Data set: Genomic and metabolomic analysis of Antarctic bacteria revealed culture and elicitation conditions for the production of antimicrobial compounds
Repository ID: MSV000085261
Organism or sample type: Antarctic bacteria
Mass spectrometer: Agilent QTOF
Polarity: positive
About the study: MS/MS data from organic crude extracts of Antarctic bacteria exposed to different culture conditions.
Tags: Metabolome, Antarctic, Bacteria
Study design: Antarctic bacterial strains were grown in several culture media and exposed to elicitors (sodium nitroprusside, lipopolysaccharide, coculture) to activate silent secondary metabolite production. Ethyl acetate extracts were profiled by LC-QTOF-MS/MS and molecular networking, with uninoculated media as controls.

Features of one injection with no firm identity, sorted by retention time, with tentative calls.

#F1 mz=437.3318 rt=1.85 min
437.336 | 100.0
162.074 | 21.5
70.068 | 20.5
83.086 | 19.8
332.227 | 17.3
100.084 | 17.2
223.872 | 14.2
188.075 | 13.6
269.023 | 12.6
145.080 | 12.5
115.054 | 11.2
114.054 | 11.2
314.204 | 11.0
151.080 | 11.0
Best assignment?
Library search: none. Formula: undetermined. Fragments with one fitting formula: 115.054 C9H7+, 83.086 C6H11+.

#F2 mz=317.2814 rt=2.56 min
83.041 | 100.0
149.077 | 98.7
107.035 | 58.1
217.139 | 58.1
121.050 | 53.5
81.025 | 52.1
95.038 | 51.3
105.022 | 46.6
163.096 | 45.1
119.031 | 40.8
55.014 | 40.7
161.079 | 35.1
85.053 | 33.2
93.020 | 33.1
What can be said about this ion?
Tentative composition C20H38NaO+. Another ion of the same compound would help confirm this. Some main peaks are unassigned, so the spectrum may be mixed.

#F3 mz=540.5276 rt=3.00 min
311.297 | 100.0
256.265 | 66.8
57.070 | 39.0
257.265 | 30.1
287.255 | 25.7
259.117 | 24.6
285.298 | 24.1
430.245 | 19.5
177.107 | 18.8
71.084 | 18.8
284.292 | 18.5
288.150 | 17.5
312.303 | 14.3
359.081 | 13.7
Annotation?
Tentative composition C34H70NO3+. This scan alone may not settle the call.

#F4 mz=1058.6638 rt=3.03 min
1058.675 | 100.0 precursor
242.284 | 3.4 C16H36N+
814.487 | 3.4
459.306 | 2.5
707.419 | 2.3
399.076 | 2.2
540.307 | 2.1
1041.642 | 2.0 C53H90N6NaO13+ (NH3 lost)
429.080 | 1.8
695.487 | 1.7
481.250 | 1.6
594.332 | 1.6
145.048 | 1.6
369.278 | 1.6
What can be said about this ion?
Tentative composition C53H93N7NaO13+. Likely class: Peptidomimetics. This scan alone may not settle the call.
Possible structures for C53H93N7O13 [M+Na]+ (probability): Surfactin C, CC(C)CCCCCCCCCC1CC(O)=NC(CCC(=O)O)C(O)=NC(CC(C)C)C(O)=NC(CC(C)C)C(O)=NC(C(C)C)C(O)=NC(CC(=O)O)C(O)=NC(CC(C)C)C(O)=NC(CC(C)C)C(=O)O1, p=27% | other, p=73%

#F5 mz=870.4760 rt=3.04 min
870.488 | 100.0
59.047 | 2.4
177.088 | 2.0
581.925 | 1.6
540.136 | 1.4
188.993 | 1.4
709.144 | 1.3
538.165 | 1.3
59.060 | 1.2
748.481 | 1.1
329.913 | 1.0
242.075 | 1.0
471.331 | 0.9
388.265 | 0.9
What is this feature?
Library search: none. Formula: undetermined. Fragments with one fitting formula: 59.060 C2H7N2+.

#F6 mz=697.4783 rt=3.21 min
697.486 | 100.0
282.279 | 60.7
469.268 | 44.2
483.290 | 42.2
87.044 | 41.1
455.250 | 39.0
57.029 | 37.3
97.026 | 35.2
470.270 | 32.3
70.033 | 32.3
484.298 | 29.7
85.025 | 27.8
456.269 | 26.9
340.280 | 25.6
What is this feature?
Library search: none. Formula: undetermined. Fragments with one fitting formula: 87.044 C4H7O2+.
